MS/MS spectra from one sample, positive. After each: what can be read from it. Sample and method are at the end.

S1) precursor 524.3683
228.158:100[C12H22NO3+] 86.096:44[C5H12N+] 355.320:30[C22H43O3+] 184.073:25[C5H15NO4P+] 374.187:21 200.164:16[C11H22NO2+] 524.369:14[C26H55NO7P+ (precursor)] 229.162:13 355.258:11[C17H40O5P+] 70.065:9[C4H8N+] 346.192:6 375.191:5 104.107:5[C5H14NO+]
Call: Best ion formula, uncertain: C26H55NO7P+. A better scan would help confirm this. Estimated probability 0.84. Retention time: 671 s.

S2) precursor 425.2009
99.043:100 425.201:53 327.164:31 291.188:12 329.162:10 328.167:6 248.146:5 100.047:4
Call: Candidate ion formulas, none certain: C23H29N4O2S+ 0.09. Retention time: 706 s.

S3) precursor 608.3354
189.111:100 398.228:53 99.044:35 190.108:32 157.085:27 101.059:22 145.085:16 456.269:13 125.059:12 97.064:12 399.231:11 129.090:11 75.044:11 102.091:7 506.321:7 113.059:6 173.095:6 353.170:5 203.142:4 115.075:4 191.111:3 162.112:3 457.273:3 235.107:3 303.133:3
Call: Candidate ion formulas, none certain: C32H51NO8P+ 0.10. By mass alone: 75.044 C3H7O2+. Retention time: 660 s.

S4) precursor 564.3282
379.320:100[C24H43O3+] 380.323:30 184.072:13[C5H15NO4P+] 129.054:11[C6H9O3+] 95.085:8[C7H11+] 109.100:7[C8H13+] 81.070:6[C6H9+] 133.100:6[C10H13+] 287.273:5[C21H35+] 564.328:4[C27H51NO9P+ (precursor)] 173.020:4[C3H10O6P+] 98.983:4 83.085:4 562.384:4 97.100:4 119.084:3 88.039:3 121.101:3
Call: Likely formula C27H50NO9P ([M+H]+, ion C27H51NO9P+). Likely class: Glycerophospholipids. Estimated probability 0.99. Retention time: 718 s.

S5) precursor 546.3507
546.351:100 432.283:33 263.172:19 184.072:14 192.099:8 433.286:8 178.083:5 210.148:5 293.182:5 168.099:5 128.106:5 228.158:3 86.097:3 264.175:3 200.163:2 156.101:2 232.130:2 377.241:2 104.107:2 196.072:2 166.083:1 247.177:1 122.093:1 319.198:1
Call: Candidate ion formulas, none certain: C28H53NO7P+ 0.08. By mass alone: 104.107 C5H14NO+, 86.097 C5H12N+. Retention time: 673 s.

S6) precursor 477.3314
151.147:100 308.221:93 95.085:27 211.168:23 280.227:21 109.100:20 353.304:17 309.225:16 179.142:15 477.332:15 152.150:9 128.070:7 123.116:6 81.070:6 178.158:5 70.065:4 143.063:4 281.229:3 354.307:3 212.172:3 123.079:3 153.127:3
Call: Candidate ion formulas, none certain: C27H45N2O5+ 0.39. By mass alone: 151.147 C11H19+, 128.070 C6H10NO2+, 123.116 C9H15+, 109.100 C8H13+, 95.085 C7H11+, 81.070 C6H9+. Retention time: 661 s.

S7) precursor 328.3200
328.320:100[C20H42NO2+ (precursor)] 310.310:27[C20H40NO+ loss of H2O] 326.283:26 95.085:9[C7H11+] 81.070:7[C6H9+] 106.064:7 121.101:6[C9H13+] 109.100:6[C8H13+] 79.054:6[C6H7+]
Call: Likely formula C20H41NO2 ([M+H]+, ion C20H42NO2+). Estimated probability 0.71. Retention time: 707 s.
Candidates for C20H41NO2 [M+H]+, with the chance of each: 6-(13-hydroxytetradecyl)-2-methylpiperidin-3-ol, CC(O)CCCCCCCCCCCCC1CCC(O)C(C)N1 (0.19); NAE 18:0, CCCCCCCCCCCCCCCCCC(=O)NCCO (0.04); other (0.77)

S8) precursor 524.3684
228.158:100[C12H22NO3+] 86.096:41[C5H12N+] 184.072:16[C5H15NO4P+] 200.164:14[C11H22NO2+] 229.162:12 355.258:11[C17H40O5P+] 524.370:9[C26H55NO7P+ (precursor)] 374.187:8 355.320:8[C22H43O3+] 104.106:4 70.065:3
Call: Best ion formula, uncertain: C26H55NO7P+. Likely class: Glycerophospholipids. A better scan would help confirm this. Estimated probability 0.88. Retention time: 673 s.

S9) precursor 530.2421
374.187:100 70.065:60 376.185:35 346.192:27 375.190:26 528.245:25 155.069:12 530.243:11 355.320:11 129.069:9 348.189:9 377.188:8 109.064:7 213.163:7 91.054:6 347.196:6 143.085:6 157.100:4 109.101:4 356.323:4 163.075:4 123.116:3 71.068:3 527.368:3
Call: By mass alone: 143.085 C11H11+, 129.069 C10H9+, 91.054 C7H7+, 70.065 C4H8N+. Retention time: 675 s.

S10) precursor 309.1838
309.184:100[C21H25O2+ (precursor)] 175.111:4[C12H15O+] 155.070:4 118.085:4 159.079:4[C11H11O+] 227.141:2[C16H19O+ loss of C5H6O] 149.022:2
Call: Best ion formula, uncertain: C21H25O2+. Estimated probability 0.68. Retention time: 690 s.
Candidates for C21H24O2 [M+H]+, with the chance of each: 2,2-Diallylbisphenol A, C=CCc1cc(C(C)(C)c2ccc(O)c(CC=C)c2)ccc1O (0.28); C=CCOc1ccc(C(C)(C)c2ccc(OCC=C)cc2)cc1 (0.04); other (0.68)

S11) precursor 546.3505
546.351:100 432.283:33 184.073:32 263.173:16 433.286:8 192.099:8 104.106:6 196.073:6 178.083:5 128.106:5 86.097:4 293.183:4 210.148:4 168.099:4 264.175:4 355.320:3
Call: By mass alone: 104.106 C5H14NO+, 86.097 C5H12N+. Retention time: 671 s.

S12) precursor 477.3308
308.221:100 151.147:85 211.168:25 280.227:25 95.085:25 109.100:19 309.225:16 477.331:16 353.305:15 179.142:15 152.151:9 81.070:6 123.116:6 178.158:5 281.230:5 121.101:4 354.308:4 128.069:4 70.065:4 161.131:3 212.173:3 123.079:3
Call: By mass alone: 151.147 C11H19+, 123.116 C9H15+, 109.100 C8H13+, 95.085 C7H11+, 81.070 C6H9+. Retention time: 662 s.

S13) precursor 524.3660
184.072:100[C5H15NO4P+] 355.320:97[C22H43O3+] 374.188:56 524.369:48[C26H55NO7P+ (precursor)] 70.065:32[C4H8N+] 104.106:22[C5H14NO+] 522.355:16 346.192:13 86.096:10[C5H12N+] 375.191:10 124.999:10[C2H6O4P+] 185.076:8 506.350:8 168.078:7[C5H15NO3P+] 85.101:6[C6H13+] 109.100:5[C8H13+]
Call: Best ion formula, uncertain: C26H55NO7P+. Likely class: Glycerophospholipids. Estimated probability 0.52. Retention time: 663 s.

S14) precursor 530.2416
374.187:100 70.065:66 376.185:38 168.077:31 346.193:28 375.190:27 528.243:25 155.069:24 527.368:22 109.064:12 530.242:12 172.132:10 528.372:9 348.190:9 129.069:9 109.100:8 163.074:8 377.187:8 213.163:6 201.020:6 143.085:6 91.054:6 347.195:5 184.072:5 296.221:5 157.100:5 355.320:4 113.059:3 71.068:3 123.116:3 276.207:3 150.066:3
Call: By mass alone: 143.085 C11H11+, 129.069 C10H9+, 109.100 C8H13+, 91.054 C7H7+, 70.065 C4H8N+. Retention time: 682 s.

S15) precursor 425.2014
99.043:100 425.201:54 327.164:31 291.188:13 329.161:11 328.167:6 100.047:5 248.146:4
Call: Candidate ion formulas, none certain: C23H29N4O2S+ 0.08. Retention time: 703 s.

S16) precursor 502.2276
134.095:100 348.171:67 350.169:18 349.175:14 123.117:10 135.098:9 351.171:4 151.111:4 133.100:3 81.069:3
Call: By mass alone: 134.095 C9H12N+, 123.117 C9H15+. Retention time: 716 s.

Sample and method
Organism or sample type: Discodermia (sponge)
Preparation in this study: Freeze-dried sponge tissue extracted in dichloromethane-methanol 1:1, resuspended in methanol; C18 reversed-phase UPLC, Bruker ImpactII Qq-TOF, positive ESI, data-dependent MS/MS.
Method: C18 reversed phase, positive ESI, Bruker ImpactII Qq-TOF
Material: frozen sponge tissue
Setting: Solomon Islands
Extract: dichloromethane-methanol (1:1)
Data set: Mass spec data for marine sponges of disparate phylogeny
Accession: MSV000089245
